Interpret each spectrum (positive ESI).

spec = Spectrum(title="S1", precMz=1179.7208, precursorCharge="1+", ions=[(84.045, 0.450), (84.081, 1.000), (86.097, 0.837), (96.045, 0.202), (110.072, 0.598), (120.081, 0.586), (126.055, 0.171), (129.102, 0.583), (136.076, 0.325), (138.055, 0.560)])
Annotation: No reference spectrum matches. Formula: undetermined. By mass alone: 120.081 C8H10N+, 110.072 C5H8N3+, 86.097 C5H12N+, 84.081 C5H10N+, 84.045 C4H6NO+. tR 6.0 min.

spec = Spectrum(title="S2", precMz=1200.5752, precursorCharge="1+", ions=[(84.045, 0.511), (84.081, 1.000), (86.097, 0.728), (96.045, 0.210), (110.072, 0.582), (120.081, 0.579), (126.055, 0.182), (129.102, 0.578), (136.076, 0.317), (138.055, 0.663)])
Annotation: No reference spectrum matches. Formula: undetermined. By mass alone: 120.081 C8H10N+, 110.072 C5H8N3+, 86.097 C5H12N+, 84.081 C5H10N+, 84.045 C4H6NO+. tR 6.0 min.

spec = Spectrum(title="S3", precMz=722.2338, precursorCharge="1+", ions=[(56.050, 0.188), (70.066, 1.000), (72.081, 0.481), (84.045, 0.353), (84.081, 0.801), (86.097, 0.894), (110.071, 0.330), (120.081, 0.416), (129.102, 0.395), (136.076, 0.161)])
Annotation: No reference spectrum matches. Candidate ion formulas, none certain: C39H36N3O11+ (98% of fragment height). By mass alone: 120.081 C8H10N+, 86.097 C5H12N+, 84.081 C5H10N+, 72.081 C4H10N+, 70.066 C4H8N+. tR 6.0 min.

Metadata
Sample origin: Mus musculus
Acquired on: Q Exactive
Preparation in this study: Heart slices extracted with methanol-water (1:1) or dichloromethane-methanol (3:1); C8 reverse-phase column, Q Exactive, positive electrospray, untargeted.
This injection: extract: methanol-water (1:1); latitude and longitude as deposited: 35.19 N, 97.44 W; method: C8 column, positive mode, Q Exactive; material: heart slices
Project: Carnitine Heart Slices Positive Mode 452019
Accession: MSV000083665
